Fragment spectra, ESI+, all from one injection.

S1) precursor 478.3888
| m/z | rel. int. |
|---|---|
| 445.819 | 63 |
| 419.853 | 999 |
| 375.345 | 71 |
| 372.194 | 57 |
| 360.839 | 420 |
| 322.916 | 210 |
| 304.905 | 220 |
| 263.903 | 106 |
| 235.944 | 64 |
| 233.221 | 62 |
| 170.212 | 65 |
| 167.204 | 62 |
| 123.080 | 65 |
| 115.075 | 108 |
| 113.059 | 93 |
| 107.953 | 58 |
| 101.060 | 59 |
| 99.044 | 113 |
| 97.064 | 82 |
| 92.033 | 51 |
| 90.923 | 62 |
Tentative composition C29H52NO4+. A better scan would help confirm this. Retention time: 31.1 min.

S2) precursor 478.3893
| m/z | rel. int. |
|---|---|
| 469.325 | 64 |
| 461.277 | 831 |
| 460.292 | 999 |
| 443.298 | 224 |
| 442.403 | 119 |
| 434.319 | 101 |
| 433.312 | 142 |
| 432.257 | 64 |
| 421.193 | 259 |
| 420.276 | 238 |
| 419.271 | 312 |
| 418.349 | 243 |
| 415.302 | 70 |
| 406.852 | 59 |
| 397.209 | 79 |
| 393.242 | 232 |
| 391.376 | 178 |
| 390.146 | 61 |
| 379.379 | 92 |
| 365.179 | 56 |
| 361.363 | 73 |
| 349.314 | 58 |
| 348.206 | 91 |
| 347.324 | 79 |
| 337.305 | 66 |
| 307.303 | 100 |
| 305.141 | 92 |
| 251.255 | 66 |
Tentative composition C29H52NO4+. Retention time: 31.0 min.

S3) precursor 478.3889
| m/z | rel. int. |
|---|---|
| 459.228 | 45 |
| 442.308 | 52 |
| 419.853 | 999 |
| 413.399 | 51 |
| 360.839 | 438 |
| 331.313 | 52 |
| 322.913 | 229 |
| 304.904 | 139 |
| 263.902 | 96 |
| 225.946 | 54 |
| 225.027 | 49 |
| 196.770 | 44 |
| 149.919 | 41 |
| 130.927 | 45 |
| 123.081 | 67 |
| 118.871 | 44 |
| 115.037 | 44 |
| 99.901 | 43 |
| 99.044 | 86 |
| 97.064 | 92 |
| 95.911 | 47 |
Tentative composition C29H52NO4+. A better scan would help confirm this. Some main peaks are unassigned, so the spectrum may be mixed. Retention time: 30.7 min.

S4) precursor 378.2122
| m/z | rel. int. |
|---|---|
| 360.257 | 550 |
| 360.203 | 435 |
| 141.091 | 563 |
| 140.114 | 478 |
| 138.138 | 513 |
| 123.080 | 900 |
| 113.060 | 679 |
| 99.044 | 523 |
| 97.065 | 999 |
Tentative composition C17H32NO8+. A better scan would help confirm this. Estimated probability 0.75. Retention time: 31.0 min.
Peak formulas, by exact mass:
  97.065: C6H9O+
  99.044: C5H7O2+
  113.060: C6H9O2+
  123.080: C8H11O+
  141.091: C8H13O2+
  360.203: C17H30NO7+ loss of H2O

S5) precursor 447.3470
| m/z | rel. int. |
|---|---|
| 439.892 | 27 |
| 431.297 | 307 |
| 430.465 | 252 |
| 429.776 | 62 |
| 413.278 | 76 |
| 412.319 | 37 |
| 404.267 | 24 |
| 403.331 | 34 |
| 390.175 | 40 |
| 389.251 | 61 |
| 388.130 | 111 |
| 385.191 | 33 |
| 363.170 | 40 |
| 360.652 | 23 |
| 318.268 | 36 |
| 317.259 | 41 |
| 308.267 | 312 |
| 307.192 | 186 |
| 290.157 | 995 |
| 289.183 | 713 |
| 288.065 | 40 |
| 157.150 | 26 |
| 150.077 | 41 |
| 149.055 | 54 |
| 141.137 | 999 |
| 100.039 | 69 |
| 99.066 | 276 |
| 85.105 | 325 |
Tentative composition C28H47O4+. Some main peaks are unassigned, so the spectrum may be mixed. Retention time: 30.9 min.

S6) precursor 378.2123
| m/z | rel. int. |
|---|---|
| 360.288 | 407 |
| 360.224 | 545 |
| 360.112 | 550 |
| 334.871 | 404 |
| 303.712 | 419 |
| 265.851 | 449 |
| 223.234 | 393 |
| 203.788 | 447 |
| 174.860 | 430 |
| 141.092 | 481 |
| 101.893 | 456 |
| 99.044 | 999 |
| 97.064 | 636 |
Tentative composition C17H32NO8+. A better scan would help confirm this. Retention time: 30.7 min.

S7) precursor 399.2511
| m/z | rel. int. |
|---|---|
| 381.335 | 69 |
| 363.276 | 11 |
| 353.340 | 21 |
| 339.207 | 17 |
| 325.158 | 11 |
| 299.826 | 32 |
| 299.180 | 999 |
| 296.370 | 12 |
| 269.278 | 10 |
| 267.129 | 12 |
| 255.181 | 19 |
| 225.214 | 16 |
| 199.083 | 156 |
The ion is C18H40O7P+. A better scan would help confirm this. Retention time: 31.2 min.

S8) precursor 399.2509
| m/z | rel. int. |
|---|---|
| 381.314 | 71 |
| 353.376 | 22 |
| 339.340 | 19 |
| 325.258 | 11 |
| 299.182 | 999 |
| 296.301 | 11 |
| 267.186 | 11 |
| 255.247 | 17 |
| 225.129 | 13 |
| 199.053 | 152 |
The ion is C18H40O7P+. A better scan would help confirm this. Some main peaks are unassigned, so the spectrum may be mixed. Retention time: 30.8 min.

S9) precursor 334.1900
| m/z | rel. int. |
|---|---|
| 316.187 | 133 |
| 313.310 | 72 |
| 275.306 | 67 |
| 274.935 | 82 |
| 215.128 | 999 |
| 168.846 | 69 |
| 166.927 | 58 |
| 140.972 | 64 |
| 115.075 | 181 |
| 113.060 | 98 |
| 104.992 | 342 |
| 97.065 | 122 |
Low-mass fragments fit 115.075 C6H11O2+, 113.060 C6H9O2+, 97.065 C6H9O+. No formula scored well. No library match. Retention time: 30.6 min.

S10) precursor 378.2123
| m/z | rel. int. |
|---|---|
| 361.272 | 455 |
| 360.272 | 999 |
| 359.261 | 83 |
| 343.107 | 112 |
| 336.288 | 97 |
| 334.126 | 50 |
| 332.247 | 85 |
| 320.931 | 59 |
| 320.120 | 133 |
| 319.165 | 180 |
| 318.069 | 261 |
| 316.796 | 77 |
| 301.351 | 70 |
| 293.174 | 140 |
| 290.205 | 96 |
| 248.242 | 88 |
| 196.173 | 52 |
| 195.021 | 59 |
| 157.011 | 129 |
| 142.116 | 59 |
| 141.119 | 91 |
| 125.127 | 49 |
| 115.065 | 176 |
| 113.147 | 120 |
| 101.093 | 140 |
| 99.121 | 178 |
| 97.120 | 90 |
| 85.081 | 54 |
Tentative composition C17H32NO8+. A better scan would help confirm this. Retention time: 30.7 min.

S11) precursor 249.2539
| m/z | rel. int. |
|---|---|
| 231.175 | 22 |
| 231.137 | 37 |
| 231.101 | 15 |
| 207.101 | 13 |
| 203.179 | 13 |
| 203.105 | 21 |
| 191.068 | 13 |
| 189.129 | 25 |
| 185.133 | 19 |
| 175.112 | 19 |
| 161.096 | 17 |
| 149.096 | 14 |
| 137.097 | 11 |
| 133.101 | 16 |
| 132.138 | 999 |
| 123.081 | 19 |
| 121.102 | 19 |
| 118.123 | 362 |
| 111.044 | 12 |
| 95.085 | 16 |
Low-mass fragments fit 132.138 C7H18NO+, 118.123 C6H16NO+. No formula scored well. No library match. Retention time: 31.2 min.

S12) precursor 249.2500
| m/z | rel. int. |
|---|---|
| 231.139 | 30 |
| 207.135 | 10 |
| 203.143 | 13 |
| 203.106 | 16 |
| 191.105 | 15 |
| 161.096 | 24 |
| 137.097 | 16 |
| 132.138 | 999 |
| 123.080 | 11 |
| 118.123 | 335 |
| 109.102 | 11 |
No formula scored well. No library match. Retention time: 30.8 min.

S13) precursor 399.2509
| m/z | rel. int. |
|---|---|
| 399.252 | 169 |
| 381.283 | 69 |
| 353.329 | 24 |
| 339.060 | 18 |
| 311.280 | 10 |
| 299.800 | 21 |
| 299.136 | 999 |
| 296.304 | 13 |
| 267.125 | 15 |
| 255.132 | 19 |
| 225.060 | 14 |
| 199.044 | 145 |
Tentative composition C18H40O7P+. A better scan would help confirm this. Some main peaks are unassigned, so the spectrum may be mixed. Retention time: 31.0 min.

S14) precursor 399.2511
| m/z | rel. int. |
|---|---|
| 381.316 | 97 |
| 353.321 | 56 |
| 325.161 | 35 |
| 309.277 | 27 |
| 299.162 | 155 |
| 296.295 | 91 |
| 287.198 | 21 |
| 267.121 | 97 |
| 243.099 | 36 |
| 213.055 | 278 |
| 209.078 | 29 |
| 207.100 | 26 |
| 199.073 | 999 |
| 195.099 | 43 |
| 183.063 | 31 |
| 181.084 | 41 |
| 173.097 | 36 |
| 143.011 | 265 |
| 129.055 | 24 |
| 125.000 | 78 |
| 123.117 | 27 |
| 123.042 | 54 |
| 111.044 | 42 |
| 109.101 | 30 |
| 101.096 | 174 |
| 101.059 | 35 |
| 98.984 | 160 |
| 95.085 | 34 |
Tentatively Tri(butoxyethyl)phosphate, CCCCOCCOP(=O)(OCCOCCCC)OCCOCCCC (C18H39O7P, [M+H]+). Estimated probability 0.54. Retention time: 31.2 min.
Chance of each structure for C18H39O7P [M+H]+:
  Tri(butoxyethyl)phosphate, CCCCOCCOP(=O)(OCCOCCCC)OCCOCCCC: 0.54
  not listed: 0.46
Peak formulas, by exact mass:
  98.984: H4O4P+
  101.096: C6H13O+
  111.044: C6H7O2+
  125.000: C2H6O4P+
  143.011: C2H8O5P+
  199.073: C6H16O5P+
  299.162: C12H28O6P+

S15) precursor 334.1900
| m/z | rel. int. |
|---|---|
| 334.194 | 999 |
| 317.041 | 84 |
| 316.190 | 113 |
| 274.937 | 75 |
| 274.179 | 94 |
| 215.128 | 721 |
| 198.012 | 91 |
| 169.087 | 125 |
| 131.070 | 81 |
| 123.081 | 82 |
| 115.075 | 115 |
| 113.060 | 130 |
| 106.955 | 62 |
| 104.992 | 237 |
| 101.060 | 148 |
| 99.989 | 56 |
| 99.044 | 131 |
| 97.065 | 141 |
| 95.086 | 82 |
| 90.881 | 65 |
Low-mass fragments fit 113.060 C6H9O2+, 101.060 C5H9O2+, 99.044 C5H7O2+, 97.065 C6H9O+, 95.086 C7H11+. No formula scored well. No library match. Retention time: 30.7 min.

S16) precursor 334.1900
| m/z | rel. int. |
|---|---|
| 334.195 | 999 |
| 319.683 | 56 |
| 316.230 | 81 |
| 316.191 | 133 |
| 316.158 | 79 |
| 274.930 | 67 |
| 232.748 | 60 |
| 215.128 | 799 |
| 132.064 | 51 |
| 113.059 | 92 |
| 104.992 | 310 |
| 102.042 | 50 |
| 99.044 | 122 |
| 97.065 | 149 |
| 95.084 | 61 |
Low-mass fragments fit 99.044 C5H7O2+, 97.065 C6H9O+. No formula scored well. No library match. Retention time: 31.1 min.

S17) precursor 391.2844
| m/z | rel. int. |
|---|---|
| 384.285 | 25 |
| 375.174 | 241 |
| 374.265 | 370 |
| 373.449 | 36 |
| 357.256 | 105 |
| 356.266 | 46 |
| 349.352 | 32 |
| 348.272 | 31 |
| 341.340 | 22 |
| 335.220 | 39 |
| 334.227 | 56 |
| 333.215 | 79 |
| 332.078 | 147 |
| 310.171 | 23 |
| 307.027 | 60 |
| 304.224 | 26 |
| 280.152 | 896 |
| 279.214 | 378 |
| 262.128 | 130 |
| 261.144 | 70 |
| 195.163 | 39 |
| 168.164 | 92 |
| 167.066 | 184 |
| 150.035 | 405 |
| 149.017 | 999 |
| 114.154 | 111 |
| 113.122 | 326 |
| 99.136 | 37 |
The ion is C24H39O4+. A better scan would help confirm this. Some main peaks are unassigned, so the spectrum may be mixed. Retention time: 30.7 min.

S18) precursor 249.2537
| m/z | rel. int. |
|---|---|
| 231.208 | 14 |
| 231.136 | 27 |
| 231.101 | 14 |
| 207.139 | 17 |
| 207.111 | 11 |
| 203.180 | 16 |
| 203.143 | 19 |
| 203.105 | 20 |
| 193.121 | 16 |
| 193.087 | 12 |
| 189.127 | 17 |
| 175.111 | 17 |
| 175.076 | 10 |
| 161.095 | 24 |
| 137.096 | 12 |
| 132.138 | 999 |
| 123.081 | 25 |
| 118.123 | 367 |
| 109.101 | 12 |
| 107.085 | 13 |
Low-mass fragments fit 132.138 C7H18NO+, 118.123 C6H16NO+. No formula scored well. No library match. Retention time: 30.9 min.

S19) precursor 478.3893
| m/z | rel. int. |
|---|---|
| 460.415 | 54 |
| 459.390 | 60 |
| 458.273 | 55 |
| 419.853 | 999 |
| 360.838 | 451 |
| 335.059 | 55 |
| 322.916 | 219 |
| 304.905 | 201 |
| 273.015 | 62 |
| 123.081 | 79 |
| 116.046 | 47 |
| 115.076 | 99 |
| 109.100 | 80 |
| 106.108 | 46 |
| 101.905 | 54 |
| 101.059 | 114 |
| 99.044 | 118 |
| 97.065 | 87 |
Tentative composition C29H52NO4+. A better scan would help confirm this. Retention time: 30.9 min.

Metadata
Source: Homo sapiens
MS platform: LTQ Velos ETD
Run details: method: LC-MS/MS lipidomics positive mode; clinical group: undiagnosed disease network participant (proband or relative); material: blood plasma
Study: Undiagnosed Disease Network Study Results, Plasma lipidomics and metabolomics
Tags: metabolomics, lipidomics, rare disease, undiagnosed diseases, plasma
